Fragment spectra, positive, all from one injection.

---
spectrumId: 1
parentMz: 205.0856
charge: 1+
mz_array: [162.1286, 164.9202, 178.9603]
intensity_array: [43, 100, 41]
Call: Reads as inorganic or metal-containing ion. This scan alone may not settle the call. Confidence 0.78. Retention 806 s.

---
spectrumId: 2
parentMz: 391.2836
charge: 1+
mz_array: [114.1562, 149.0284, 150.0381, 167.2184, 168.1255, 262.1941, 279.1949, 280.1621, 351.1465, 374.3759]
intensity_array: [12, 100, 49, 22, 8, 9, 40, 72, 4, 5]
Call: Best ion formula, uncertain: C24H39O4+. Much of the strong signal is not assigned to this ion. Retention 756 s.

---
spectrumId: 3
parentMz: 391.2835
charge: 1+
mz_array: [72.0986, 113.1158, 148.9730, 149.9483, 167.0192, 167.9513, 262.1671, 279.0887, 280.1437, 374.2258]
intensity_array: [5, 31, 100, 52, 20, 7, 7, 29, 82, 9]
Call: Best ion formula, uncertain: C24H39O4+. This scan alone may not settle the call. Much of the strong signal is not assigned to this ion. Retention 795 s.

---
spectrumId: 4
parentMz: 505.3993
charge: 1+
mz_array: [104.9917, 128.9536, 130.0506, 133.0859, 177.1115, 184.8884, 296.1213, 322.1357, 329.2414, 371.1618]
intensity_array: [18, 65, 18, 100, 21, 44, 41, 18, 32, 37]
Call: By mass alone: 133.0859 C6H13O3+, 130.0506 C5H8NO3+. Commonly read as 133.0859 (polyethylene glycol unit), though other structures fit. No confident formula. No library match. Retention 750 s.

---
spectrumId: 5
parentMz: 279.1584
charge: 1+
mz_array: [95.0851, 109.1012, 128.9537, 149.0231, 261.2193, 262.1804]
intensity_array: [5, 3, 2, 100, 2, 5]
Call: Fragments: 149.0231 C8H5O3+, 95.0851 C7H11+. Likely formula C16H22O4 ([M+H]+, ion C16H23O4+). Likely class: Benzene and substituted derivatives. Confidence 0.97. Retention 708 s.
Candidates for C16H22O4 [M+H]+, with the chance of each: Dibutyl phthalate, CCCCOC(=O)c1ccccc1C(=O)OCCCC, p=0.30 | Diisobutyl phthalate, CC(C)COC(=O)c1ccccc1C(=O)OCC(C)C, p=0.11 | MEHP, CCCCC(CC)COC(=O)c1ccccc1C(=O)O, p=0.07 | Octyl hydrogen phthalate, CCCCCCCCOC(=O)c1ccccc1C(=O)O, p=0.05 | something else, p=0.47

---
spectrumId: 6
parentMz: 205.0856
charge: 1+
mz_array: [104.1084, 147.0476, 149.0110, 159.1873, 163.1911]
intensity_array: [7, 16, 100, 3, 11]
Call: Best ion formula, uncertain: C12H13O3+. This scan alone may not settle the call. Much of the strong signal is not assigned to this ion. Retention 818 s.

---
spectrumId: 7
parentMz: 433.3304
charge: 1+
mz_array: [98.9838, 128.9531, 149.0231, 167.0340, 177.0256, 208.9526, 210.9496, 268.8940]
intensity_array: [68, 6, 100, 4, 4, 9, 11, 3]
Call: Best ion formula, uncertain: C27H45O4+. Confidence 0.58. Retention 819 s.
Candidates for C27H44O4 [M+H]+, with the chance of each: 2-O-decyl 1-O-nonyl benzene-1,2-dicarboxylate, CCCCCCCCCCOC(=O)c1ccccc1C(=O)OCCCCCCCCC, p=0.16 | something else, p=0.84

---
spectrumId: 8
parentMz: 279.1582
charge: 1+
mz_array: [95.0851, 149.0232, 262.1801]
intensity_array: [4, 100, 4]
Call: Likely formula C16H22O4 ([M+H]+, ion C16H23O4+). Likely class: Benzene and substituted derivatives. Confidence 0.98. Retention 699 s.
Candidates for C16H22O4 [M+H]+, with the chance of each: Dibutyl phthalate, CCCCOC(=O)c1ccccc1C(=O)OCCCC, p=0.30 | Diisobutyl phthalate, CC(C)COC(=O)c1ccccc1C(=O)OCC(C)C, p=0.11 | MEHP, CCCCC(CC)COC(=O)c1ccccc1C(=O)O, p=0.07 | Octyl hydrogen phthalate, CCCCCCCCOC(=O)c1ccccc1C(=O)O, p=0.05 | something else, p=0.47

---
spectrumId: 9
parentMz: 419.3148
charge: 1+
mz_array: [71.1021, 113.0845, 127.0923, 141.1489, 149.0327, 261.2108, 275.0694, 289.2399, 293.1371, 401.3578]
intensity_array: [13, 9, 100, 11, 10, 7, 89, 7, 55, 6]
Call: Best ion formula, uncertain: C26H43O4+. This scan alone may not settle the call. Much of the strong signal is not assigned to this ion. Retention 763 s.

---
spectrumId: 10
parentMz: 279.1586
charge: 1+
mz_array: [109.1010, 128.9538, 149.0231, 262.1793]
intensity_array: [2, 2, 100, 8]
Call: Likely formula C16H22O4 ([M+H]+, ion C16H23O4+). Likely class: Benzene and substituted derivatives. Confidence 0.98. Retention 778 s.
Candidates for C16H22O4 [M+H]+, with the chance of each: Dibutyl phthalate, CCCCOC(=O)c1ccccc1C(=O)OCCCC, p=0.30 | Diisobutyl phthalate, CC(C)COC(=O)c1ccccc1C(=O)OCC(C)C, p=0.11 | MEHP, CCCCC(CC)COC(=O)c1ccccc1C(=O)O, p=0.07 | Octyl hydrogen phthalate, CCCCCCCCOC(=O)c1ccccc1C(=O)O, p=0.05 | something else, p=0.47

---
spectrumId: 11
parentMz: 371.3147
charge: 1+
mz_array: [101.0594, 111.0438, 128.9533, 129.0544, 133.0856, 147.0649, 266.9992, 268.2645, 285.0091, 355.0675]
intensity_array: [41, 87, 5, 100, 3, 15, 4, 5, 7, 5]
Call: Likely Di(2-ethylhexyl) adipate, CCCCC(CC)COC(=O)CCCCC(=O)OCC(CC)CCCC (C22H42O4, [M+H]+). Likely class: Fatty Acyls. Confidence 0.75. Retention 712 s.
Candidates for C22H42O4 [M+H]+, with the chance of each: Di(2-ethylhexyl) adipate, CCCCC(CC)COC(=O)CCCCC(=O)OCC(CC)CCCC, p=0.75 | Dioctyl adipate, CCCCCCCCOC(=O)CCCCC(=O)OCCCCCCCC, p=0.07 | something else, p=0.18

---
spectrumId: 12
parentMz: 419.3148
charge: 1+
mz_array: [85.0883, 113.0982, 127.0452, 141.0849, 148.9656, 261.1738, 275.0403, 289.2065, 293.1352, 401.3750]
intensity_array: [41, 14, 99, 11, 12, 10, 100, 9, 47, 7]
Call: Ion formula C26H43O4+; adduct and structure open. This scan alone may not settle the call. Much of the strong signal is not assigned to this ion. Retention 774 s.

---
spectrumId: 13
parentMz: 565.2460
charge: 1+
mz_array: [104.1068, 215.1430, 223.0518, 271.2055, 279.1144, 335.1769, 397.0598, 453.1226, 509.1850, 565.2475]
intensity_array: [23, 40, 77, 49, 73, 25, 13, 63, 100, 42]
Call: Neutral losses: C4H8 to 509.1850. Best ion formula, uncertain: C29H43O7P2+. Confidence 0.58. Retention 721 s.

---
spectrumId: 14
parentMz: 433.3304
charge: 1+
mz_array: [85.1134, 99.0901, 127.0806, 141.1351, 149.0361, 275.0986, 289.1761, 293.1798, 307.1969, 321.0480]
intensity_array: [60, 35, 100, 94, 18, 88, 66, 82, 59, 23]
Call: Best ion formula, uncertain: C27H45O4+. This scan alone may not settle the call. Much of the strong signal is not assigned to this ion. Retention 821 s.

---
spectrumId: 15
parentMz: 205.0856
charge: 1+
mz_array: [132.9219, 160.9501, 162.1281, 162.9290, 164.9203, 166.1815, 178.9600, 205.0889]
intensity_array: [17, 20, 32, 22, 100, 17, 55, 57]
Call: Reads as inorganic or metal-containing ion. Confidence 0.80. Retention 703 s.

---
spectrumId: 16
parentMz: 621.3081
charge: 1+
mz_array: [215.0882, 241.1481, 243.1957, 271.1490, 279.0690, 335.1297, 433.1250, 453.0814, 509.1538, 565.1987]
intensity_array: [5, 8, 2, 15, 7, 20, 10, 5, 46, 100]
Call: Ion formula C33H51O7P2+; adduct and structure open. This scan alone may not settle the call. Much of the strong signal is not assigned to this ion. Retention 725 s.

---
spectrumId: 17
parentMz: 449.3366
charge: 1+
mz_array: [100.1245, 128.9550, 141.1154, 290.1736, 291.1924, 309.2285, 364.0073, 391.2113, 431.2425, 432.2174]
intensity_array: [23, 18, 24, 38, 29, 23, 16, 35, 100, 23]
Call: Best ion formula, uncertain: C26H45N2O4+. This scan alone may not settle the call. Much of the strong signal is not assigned to this ion. Retention 738 s.

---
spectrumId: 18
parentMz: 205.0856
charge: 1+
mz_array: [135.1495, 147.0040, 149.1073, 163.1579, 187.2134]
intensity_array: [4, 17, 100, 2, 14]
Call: Best ion formula, uncertain: C12H13O3+. This scan alone may not settle the call. Much of the strong signal is not assigned to this ion. Retention 768 s.

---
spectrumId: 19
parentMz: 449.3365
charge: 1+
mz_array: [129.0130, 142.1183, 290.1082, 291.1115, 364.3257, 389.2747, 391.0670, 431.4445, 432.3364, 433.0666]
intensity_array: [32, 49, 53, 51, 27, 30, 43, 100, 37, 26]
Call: Best ion formula, uncertain: C26H45N2O4+. This scan alone may not settle the call. Much of the strong signal is not assigned to this ion. Retention 717 s.

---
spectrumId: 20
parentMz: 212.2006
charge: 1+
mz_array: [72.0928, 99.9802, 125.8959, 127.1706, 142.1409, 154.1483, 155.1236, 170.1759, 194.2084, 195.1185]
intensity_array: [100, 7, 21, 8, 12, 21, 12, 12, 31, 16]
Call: Best ion formula, uncertain: C13H26NO+. Much of the strong signal is not assigned to this ion. Retention 750 s.

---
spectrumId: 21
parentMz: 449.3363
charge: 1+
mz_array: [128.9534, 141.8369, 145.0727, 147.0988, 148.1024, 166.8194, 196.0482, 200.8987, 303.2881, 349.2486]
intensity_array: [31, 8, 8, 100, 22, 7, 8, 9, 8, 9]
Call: Best ion formula, uncertain: C26H45N2O4+. This scan alone may not settle the call. Much of the strong signal is not assigned to this ion. Retention 702 s.

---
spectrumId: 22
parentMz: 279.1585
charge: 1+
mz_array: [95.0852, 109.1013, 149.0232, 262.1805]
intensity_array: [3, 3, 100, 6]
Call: Likely formula C16H22O4 ([M+H]+, ion C16H23O4+). Likely class: Benzene and substituted derivatives. Confidence 0.97. Retention 765 s.
Candidates for C16H22O4 [M+H]+, with the chance of each: Dibutyl phthalate, CCCCOC(=O)c1ccccc1C(=O)OCCCC, p=0.30 | Diisobutyl phthalate, CC(C)COC(=O)c1ccccc1C(=O)OCC(C)C, p=0.11 | MEHP, CCCCC(CC)COC(=O)c1ccccc1C(=O)O, p=0.07 | Octyl hydrogen phthalate, CCCCCCCCOC(=O)c1ccccc1C(=O)O, p=0.05 | something else, p=0.47

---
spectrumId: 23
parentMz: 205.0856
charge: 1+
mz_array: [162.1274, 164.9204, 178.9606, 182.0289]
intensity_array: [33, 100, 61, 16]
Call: Reads as inorganic or metal-containing ion. This scan alone may not settle the call. Confidence 0.78. Retention 767 s.

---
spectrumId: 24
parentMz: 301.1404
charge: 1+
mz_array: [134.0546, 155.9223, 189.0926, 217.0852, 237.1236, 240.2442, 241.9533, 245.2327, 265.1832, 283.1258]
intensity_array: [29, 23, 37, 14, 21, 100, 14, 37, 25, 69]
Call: Best ion formula, uncertain: C16H22NaO4+. This scan alone may not settle the call. Much of the strong signal is not assigned to this ion. Retention 749 s.

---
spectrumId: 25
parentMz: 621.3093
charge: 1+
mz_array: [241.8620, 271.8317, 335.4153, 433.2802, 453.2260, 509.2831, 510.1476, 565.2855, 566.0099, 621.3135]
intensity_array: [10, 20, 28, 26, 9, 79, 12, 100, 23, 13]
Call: Likely formula C33H50O7P2 ([M+H]+, ion C33H51O7P2+). Likely class: Benzene and substituted derivatives. This scan alone may not settle the call. Confidence 0.89. Retention 718 s.
Candidates for C33H50O7P2 [M+H]+, with the chance of each: CC(C)(C)c1ccc(OP2OCC3(CO2)COP(=O)(Oc2ccc(C(C)(C)C)cc2C(C)(C)C)OC3)c(C(C)(C)C)c1, p=0.29 | CC(C)(C)c1ccc(OP2(=O)OCC3(CO2)COP(=O)(c2ccc(C(C)(C)C)cc2C(C)(C)C)OC3)c(C(C)(C)C)c1 (in silico), p=0.03 | something else, p=0.68

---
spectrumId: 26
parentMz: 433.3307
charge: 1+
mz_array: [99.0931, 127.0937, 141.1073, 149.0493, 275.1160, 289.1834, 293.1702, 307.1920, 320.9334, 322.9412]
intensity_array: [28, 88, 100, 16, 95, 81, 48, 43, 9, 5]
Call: Best ion formula, uncertain: C27H45O4+. This scan alone may not settle the call. Much of the strong signal is not assigned to this ion. Retention 842 s.

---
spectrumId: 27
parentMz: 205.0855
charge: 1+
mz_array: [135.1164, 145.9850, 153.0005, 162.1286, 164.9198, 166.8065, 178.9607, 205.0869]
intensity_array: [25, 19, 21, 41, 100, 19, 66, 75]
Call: Reads as inorganic or metal-containing ion. This scan alone may not settle the call. Confidence 0.78. Retention 694 s.

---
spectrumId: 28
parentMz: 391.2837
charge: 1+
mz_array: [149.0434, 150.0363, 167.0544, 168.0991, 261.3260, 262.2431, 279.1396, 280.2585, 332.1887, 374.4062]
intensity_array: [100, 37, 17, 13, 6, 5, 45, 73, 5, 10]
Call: Best ion formula, uncertain: C24H39O4+. This scan alone may not settle the call. Much of the strong signal is not assigned to this ion. Retention 783 s.

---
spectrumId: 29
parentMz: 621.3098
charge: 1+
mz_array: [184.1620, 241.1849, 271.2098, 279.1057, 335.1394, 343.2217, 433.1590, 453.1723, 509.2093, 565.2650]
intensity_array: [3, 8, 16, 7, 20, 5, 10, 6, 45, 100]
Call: Ion formula C33H51O7P2+; adduct and structure open. This scan alone may not settle the call. Retention 736 s.

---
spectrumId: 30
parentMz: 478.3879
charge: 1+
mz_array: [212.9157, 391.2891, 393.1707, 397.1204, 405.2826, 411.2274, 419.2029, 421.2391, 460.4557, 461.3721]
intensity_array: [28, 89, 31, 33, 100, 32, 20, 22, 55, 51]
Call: Best ion formula, uncertain: C29H52NO4+. This scan alone may not settle the call. Much of the strong signal is not assigned to this ion. Retention 706 s.

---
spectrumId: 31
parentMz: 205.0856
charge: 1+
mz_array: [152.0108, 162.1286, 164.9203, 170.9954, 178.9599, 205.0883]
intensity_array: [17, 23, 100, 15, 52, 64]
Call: Reads as inorganic or metal-containing ion. This scan alone may not settle the call. Confidence 0.78. Retention 754 s.

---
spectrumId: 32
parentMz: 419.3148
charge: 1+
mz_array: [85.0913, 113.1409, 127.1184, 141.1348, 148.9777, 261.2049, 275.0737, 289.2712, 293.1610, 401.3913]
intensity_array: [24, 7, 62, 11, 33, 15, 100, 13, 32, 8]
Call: Best ion formula, uncertain: C26H43O4+. This scan alone may not settle the call. Much of the strong signal is not assigned to this ion. Retention 826 s.

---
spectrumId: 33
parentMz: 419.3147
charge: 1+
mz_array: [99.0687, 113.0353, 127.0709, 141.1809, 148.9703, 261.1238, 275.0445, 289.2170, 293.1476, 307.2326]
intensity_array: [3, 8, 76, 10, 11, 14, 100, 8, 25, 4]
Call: Ion formula C26H43O4+; adduct and structure open. This scan alone may not settle the call. Much of the strong signal is not assigned to this ion. Retention 798 s.

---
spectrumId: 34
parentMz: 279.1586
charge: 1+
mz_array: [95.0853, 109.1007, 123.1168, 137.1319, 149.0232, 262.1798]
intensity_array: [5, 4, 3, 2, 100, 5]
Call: [M+H]+ of C16H22O4; a weak lead is Dibutyl phthalate, CCCCOC(=O)c1ccccc1C(=O)OCCCC or something close to it. Likely class: Benzene and substituted derivatives. Confidence 0.51. Retention 740 s.
Candidates for C16H22O4 [M+H]+, with the chance of each: Dibutyl phthalate, CCCCOC(=O)c1ccccc1C(=O)OCCCC, p=0.51 | Diisobutyl phthalate, CC(C)COC(=O)c1ccccc1C(=O)OCC(C)C, p=0.07 | MEHP, CCCCC(CC)COC(=O)c1ccccc1C(=O)O, p=0.05 | something else, p=0.37

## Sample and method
MS platform: LTQ Velos ETD
This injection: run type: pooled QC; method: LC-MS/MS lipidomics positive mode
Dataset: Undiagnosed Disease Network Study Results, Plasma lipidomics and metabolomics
